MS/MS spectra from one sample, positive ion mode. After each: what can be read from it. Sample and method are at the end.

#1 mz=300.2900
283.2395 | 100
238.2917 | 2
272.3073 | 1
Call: Composition C18H38NO2+; not identified further. Some main peaks are unassigned, so the spectrum may be mixed. tR 28.2 min.

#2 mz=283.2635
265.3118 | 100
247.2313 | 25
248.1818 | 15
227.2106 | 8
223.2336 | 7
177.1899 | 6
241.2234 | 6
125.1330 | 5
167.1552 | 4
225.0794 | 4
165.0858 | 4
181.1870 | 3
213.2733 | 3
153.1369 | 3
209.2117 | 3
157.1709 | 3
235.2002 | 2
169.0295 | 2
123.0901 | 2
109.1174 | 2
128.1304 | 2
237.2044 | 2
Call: Best ion formula, uncertain: C18H35O2+. tR 28.2 min.

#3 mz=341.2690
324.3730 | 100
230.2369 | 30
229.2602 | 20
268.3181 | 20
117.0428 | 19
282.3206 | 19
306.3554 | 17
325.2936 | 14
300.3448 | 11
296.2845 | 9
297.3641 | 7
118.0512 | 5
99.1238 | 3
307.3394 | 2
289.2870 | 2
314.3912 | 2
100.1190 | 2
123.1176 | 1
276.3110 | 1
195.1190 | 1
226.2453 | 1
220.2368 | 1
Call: Best ion formula, uncertain: C20H37O4+. Another ion of the same compound would help confirm this. Some main peaks are unassigned, so the spectrum may be mixed. tR 28.3 min.

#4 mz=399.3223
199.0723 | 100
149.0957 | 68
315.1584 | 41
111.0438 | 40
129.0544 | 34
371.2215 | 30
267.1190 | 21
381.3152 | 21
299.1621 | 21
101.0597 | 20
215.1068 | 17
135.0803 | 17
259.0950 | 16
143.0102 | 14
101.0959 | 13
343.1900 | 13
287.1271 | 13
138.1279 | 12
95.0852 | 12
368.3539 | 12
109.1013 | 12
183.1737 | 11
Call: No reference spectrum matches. No formula scored well. Low-mass fragments fit 138.1279 C9H16N+, 109.1013 C8H13+, 95.0852 C7H11+. tR 28.3 min.

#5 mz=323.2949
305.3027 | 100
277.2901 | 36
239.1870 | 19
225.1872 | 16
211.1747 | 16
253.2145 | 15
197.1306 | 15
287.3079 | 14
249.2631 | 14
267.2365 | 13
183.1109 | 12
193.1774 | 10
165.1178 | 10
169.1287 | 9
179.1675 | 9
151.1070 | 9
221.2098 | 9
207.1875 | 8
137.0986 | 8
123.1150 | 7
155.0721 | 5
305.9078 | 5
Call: Best ion formula, uncertain: C21H39O2+. Some main peaks are unassigned, so the spectrum may be mixed. tR 28.4 min.

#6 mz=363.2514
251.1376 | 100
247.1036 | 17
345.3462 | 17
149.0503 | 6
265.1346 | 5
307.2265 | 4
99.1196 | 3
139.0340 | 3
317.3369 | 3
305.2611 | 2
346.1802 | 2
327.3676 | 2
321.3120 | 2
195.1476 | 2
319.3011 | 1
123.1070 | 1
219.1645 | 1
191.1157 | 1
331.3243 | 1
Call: Composition C20H36NaO4+; not identified further. A better scan would help confirm this. tR 28.4 min.

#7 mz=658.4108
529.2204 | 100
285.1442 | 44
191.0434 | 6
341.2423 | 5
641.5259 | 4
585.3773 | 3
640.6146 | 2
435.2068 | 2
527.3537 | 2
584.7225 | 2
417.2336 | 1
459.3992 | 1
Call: Best ion formula, uncertain: C41H56NO6+. A better scan would help confirm this. Some main peaks are unassigned, so the spectrum may be mixed. tR 28.5 min.

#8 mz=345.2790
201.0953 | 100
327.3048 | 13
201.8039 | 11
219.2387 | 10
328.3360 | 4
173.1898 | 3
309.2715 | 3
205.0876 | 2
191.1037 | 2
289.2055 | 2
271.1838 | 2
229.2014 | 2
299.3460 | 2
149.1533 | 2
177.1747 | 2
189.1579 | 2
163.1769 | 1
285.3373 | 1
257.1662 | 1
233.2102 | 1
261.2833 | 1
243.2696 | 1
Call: Best ion formula, uncertain: C23H37O2+. A better scan would help confirm this. Some main peaks are unassigned, so the spectrum may be mixed. tR 28.6 min.

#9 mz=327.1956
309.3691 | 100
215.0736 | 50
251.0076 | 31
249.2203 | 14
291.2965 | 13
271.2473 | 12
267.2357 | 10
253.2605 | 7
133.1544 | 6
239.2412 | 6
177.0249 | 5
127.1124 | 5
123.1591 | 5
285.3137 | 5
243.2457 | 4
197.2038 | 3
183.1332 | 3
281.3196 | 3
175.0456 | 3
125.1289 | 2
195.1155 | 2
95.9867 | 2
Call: Composition C21H27O3+; not identified further. A better scan would help confirm this. tR 28.6 min.

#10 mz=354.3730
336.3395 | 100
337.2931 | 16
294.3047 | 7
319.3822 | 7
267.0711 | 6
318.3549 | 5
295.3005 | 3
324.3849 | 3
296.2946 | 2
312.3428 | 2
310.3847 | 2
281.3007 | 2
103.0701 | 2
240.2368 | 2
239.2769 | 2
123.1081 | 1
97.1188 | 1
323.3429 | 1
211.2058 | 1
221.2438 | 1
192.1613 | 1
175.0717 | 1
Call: Best ion formula, uncertain: C23H48NO+. tR 28.6 min.

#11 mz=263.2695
132.1380 | 100 C7H18NO+ loss of C7H17NO
245.2260 | 3
123.1166 | 2
109.1010 | 2
95.0856 | 2
146.1540 | 2
137.1319 | 1
183.0802 | 1
245.1540 | 1
Call: Best ion formula, uncertain: C14H35N2O2+. tR 28.6 min.

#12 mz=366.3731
366.3723 | 100 precursor
348.3451 | 41
268.2629 | 13 C17H34NO+ loss of C7H14
254.2474 | 13 C16H32NO+ loss of C8H16
240.2316 | 11 C15H30NO+ loss of C9H18
226.2160 | 11 C14H28NO+ loss of C10H20
282.2788 | 11 C18H36NO+ loss of C6H12
296.2941 | 10 C19H38NO+ loss of C5H10
212.2004 | 9 C13H26NO+ loss of C11H22
310.3100 | 8 C20H40NO+ loss of C4H8
198.1848 | 8 C12H24NO+ loss of C12H24
184.1691 | 6 C11H22NO+ loss of C13H26
170.1535 | 5 C10H20NO+ loss of C14H28
347.3416 | 4
324.3261 | 4 C21H42NO+ loss of C3H6
97.1011 | 4 C7H13+
156.1381 | 3 C9H18NO+
111.1167 | 3 C8H15+
142.1223 | 2 C8H16NO+
125.1326 | 1
128.1067 | 1
123.1166 | 1
Call: Composition C24H48NO+; not identified further. Likely class: Fatty Acyls. tR 28.6 min.

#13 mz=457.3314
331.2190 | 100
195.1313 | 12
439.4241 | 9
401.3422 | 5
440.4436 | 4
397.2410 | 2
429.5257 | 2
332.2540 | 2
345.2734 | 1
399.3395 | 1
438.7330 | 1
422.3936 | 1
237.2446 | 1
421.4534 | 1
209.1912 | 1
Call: Best ion formula, uncertain: C29H45O4+. A better scan would help confirm this. Some main peaks are unassigned, so the spectrum may be mixed. tR 29.1 min.

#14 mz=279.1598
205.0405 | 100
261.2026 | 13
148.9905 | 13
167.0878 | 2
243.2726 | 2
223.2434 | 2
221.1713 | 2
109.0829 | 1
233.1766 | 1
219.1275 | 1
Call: Composition C16H23O4+; not identified further. A better scan would help confirm this. Some main peaks are unassigned, so the spectrum may be mixed. tR 29.1 min.

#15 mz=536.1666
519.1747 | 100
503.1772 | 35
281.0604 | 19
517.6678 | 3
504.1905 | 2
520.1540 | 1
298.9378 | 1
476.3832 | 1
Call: Reads as siloxane background ion. A better scan would help confirm this. tR 29.2 min.

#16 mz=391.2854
279.1924 | 100
149.0231 | 71 C8H5O3+
96.0808 | 63
109.1011 | 37 C8H13+
123.1167 | 29 C9H15+
95.0855 | 24 C7H11+
251.1980 | 22
137.0959 | 20 C9H13O+
97.1013 | 16 C7H13+
177.1260 | 15
137.1323 | 14 C10H17+
121.1010 | 14 C9H13+
111.1170 | 13 C8H15+
149.1321 | 10 C11H17+
151.1477 | 10 C11H19+
123.0804 | 9 C8H11O+
107.0853 | 9 C8H11+
333.3140 | 8
135.1165 | 8 C10H15+
111.0804 | 7 C7H11O+
135.0808 | 7 C9H11O+
307.1893 | 6 C18H27O4+ loss of C6H12
Call: C24H39O4+; most likely C24H38O4 as [M+H]+. No structure assigned. tR 29.2 min.

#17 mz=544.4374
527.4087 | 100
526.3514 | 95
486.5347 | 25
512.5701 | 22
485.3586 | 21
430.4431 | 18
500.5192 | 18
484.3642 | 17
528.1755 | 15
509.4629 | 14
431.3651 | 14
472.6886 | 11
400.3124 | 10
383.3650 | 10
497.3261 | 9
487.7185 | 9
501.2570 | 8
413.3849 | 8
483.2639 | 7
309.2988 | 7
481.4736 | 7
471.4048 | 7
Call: Best ion formula, uncertain: C34H58NO4+. tR 29.2 min.

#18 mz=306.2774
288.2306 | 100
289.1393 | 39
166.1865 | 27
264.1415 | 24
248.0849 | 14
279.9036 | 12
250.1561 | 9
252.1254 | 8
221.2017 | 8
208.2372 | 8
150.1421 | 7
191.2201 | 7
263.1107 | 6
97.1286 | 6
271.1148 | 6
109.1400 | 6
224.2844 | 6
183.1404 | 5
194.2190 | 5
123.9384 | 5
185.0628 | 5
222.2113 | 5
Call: Best ion formula, uncertain: C18H37NNaO+. Another ion of the same compound would help confirm this. tR 29.3 min.

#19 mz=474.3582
195.1375 | 100 C12H19O2+
418.2217 | 24
362.1590 | 11
361.1560 | 4
151.1478 | 4 C11H19+
417.2179 | 4
139.0751 | 4
109.1011 | 4
331.1898 | 3
149.1322 | 3
167.1428 | 3
306.0962 | 2
305.0932 | 1
457.3323 | 1
Call: C29H48NO4+; most likely C29H44O4 as [M+NH4]+. No structure assigned. tR 29.4 min.

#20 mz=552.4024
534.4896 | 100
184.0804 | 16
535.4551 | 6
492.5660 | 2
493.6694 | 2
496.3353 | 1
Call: Composition C28H59NO7P+; not identified further. tR 29.5 min.

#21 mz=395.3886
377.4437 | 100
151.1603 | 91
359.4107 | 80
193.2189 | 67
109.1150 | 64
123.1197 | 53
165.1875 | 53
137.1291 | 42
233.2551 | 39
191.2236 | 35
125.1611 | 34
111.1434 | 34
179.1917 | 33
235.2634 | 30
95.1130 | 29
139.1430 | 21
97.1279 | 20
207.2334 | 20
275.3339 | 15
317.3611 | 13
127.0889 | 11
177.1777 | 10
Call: Composition C26H51O2+; not identified further. A better scan would help confirm this. Some main peaks are unassigned, so the spectrum may be mixed. tR 29.5 min.

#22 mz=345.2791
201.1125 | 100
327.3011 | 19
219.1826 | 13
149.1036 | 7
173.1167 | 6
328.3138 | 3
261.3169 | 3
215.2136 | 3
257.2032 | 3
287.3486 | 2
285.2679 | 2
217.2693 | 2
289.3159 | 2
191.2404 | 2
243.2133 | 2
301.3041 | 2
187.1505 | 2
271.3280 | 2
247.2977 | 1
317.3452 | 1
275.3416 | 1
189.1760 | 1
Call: Composition C23H37O2+; not identified further. A better scan would help confirm this. Some main peaks are unassigned, so the spectrum may be mixed. tR 29.7 min.

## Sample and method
Source: Homo sapiens
Mass spectrometer: LTQ Orbitrap Velos
Study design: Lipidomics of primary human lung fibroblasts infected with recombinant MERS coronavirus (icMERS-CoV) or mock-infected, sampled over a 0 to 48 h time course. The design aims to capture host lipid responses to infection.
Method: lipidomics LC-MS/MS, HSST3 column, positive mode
Material: primary lung fibroblasts
Treatment: icMERS-CoV infection
Time: 48 h
Study: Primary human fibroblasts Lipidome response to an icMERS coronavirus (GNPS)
